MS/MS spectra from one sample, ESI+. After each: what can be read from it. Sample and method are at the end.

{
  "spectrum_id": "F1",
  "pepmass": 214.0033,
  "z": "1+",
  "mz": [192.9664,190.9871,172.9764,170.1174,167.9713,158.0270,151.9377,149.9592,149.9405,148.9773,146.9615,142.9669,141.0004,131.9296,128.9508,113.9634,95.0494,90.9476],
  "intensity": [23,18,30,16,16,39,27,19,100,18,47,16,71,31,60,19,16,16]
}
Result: Likely inorganic or metal-containing ion. Confidence 0.80. Elutes at 0.4 min.

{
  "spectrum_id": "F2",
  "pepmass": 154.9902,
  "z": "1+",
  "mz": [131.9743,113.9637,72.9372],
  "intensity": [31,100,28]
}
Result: Likely inorganic or metal-containing ion. Confidence 0.80. Elutes at 0.0 min.

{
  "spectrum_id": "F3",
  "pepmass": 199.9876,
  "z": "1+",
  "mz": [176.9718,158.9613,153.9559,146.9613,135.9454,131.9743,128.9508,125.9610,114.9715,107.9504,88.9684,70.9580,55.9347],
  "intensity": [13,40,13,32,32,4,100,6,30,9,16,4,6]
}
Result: Likely inorganic or metal-containing ion. Confidence 0.80. Elutes at 0.3 min.

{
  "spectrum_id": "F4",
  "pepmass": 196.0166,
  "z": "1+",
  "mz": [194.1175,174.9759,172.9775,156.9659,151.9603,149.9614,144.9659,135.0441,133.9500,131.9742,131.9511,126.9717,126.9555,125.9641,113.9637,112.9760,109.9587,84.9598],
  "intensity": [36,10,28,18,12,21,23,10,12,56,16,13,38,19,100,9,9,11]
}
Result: Likely inorganic or metal-containing ion. Confidence 0.80. Elutes at 0.3 min.

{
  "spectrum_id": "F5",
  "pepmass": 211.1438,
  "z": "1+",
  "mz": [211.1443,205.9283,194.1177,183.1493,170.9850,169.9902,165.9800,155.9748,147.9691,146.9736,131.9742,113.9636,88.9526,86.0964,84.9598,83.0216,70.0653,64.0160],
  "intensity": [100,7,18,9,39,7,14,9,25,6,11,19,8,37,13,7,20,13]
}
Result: Best ion formula, uncertain: C11H19N2O2+. Elutes at 0.4 min.

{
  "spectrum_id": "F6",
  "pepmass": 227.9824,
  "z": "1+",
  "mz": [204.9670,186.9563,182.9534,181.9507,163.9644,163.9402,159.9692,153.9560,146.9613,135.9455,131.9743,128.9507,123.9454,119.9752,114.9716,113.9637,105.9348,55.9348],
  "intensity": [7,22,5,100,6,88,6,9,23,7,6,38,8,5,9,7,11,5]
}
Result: Likely inorganic or metal-containing ion. Confidence 0.80. Elutes at 0.3 min.

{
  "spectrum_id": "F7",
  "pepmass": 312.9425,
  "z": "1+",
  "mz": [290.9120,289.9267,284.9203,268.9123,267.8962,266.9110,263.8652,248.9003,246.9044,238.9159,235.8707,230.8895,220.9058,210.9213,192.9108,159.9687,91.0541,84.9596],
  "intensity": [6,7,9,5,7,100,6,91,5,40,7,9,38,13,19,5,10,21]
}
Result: Likely inorganic or metal-containing ion. Confidence 0.80. Elutes at 0.3 min.

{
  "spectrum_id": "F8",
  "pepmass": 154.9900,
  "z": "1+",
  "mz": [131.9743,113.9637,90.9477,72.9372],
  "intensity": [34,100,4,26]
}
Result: Likely inorganic or metal-containing ion. Confidence 0.80. Elutes at 0.3 min.

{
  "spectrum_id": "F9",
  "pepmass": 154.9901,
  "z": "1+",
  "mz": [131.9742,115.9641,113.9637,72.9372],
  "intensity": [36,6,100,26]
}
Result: Likely inorganic or metal-containing ion. Confidence 0.80. Elutes at 0.5 min.

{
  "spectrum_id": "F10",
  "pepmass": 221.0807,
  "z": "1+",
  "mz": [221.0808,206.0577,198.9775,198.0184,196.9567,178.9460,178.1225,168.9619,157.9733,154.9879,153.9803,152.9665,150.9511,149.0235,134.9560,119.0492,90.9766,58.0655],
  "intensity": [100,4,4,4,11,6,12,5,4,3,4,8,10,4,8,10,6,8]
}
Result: Best ion formula, uncertain: C12H13O4+. This spectrum alone may not be enough to confirm it. Elutes at 0.3 min.

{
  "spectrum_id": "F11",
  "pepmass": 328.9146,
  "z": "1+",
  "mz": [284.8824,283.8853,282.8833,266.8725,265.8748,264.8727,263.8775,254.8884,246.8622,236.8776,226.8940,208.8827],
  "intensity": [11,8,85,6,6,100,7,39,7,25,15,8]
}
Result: Likely inorganic or metal-containing ion. Confidence 0.80. Elutes at 0.0 min.

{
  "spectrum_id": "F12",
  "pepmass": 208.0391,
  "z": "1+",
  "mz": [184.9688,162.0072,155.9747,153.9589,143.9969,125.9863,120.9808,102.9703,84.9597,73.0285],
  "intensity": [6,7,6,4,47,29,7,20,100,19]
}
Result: Reads as calcium adduct ion (CaC7H10N3O2+). Confidence 0.80. Elutes at 0.3 min.

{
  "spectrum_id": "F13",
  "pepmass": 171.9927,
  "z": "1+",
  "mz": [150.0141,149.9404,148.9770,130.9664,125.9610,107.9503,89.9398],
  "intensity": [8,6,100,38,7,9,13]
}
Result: Likely inorganic or metal-containing ion. Confidence 0.80. Elutes at 0.3 min.

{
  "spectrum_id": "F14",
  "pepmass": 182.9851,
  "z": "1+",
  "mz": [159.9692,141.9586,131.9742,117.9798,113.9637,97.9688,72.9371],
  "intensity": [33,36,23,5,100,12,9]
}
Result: Likely inorganic or metal-containing ion. Confidence 0.80. Elutes at 0.5 min.

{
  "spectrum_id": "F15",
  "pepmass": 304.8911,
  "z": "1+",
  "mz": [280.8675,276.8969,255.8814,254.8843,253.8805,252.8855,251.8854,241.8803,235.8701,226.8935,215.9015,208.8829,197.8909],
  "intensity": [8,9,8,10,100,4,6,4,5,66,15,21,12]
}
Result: Likely inorganic or metal-containing ion. Confidence 0.80. Elutes at 0.3 min.

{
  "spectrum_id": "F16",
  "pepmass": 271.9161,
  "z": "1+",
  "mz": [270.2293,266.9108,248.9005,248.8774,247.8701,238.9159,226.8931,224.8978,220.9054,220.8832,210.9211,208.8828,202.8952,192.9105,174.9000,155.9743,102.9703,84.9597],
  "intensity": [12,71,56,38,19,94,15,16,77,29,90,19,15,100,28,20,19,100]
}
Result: Likely inorganic or metal-containing ion. Confidence 0.80. Elutes at 0.4 min.

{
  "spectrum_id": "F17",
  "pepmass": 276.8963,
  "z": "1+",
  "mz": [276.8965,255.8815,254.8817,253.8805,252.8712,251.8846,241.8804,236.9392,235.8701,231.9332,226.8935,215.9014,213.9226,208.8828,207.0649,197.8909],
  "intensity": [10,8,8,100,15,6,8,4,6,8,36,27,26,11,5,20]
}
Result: Likely inorganic or metal-containing ion. Confidence 0.80. Elutes at 0.3 min.

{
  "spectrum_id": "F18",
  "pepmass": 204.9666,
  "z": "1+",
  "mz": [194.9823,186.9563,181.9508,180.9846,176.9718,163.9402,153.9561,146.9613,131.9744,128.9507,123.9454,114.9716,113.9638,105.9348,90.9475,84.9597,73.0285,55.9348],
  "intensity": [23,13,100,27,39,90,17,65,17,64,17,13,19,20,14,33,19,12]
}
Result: Likely inorganic or metal-containing ion. Confidence 0.80. Elutes at 0.4 min.

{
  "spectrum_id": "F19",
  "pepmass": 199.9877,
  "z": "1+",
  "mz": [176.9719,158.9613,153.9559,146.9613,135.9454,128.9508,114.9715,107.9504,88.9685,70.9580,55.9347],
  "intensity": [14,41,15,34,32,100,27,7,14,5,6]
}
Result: Likely inorganic or metal-containing ion. Confidence 0.80. Elutes at 0.5 min.

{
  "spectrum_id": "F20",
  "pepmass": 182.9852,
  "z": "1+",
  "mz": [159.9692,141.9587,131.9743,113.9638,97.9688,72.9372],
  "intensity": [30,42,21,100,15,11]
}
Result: Likely inorganic or metal-containing ion. Confidence 0.80. Elutes at 0.0 min.

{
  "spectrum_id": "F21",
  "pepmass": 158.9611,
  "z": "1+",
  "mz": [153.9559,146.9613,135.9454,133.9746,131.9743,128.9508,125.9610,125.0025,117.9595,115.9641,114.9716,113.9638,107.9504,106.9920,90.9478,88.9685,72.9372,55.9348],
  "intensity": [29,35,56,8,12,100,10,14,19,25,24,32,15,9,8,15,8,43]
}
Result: Likely inorganic or metal-containing ion. Confidence 0.80. Elutes at 0.3 min.

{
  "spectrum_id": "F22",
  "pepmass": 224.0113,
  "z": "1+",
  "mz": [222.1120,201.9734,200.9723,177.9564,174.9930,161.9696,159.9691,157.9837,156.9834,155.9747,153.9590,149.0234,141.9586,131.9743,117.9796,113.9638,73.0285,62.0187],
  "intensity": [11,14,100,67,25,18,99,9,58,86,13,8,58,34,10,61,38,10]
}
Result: Likely inorganic or metal-containing ion. Confidence 0.80. Elutes at 0.3 min.

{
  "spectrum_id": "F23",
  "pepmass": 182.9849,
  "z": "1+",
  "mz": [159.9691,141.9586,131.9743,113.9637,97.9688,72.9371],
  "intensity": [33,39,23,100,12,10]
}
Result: Likely inorganic or metal-containing ion. Confidence 0.80. Elutes at 0.3 min.

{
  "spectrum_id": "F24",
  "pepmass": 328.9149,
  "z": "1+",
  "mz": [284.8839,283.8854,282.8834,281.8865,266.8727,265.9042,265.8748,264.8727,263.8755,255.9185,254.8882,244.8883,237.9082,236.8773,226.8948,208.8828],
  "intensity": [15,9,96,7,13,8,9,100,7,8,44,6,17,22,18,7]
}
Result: Likely inorganic or metal-containing ion. Confidence 0.80. Elutes at 0.5 min.

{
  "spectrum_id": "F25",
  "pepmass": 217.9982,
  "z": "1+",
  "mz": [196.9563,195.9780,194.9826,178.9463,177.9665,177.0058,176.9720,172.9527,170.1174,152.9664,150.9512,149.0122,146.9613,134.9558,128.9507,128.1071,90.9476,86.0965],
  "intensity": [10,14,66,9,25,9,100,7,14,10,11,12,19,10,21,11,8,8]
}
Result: Likely inorganic or metal-containing ion. Confidence 0.80. Elutes at 0.3 min.

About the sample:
Listed for the study as a whole: Alternaria sp. CIGOM4, Penicillium echinulatum CONTIG4, Biatriospora sp. CIGOM2, Penicillium sp. CIGOM10
MS platform: Q Exactive Plus
Material: rice culture organic extract
Study: CIGOM SELECTED 15 g 20210726 MASSIVE
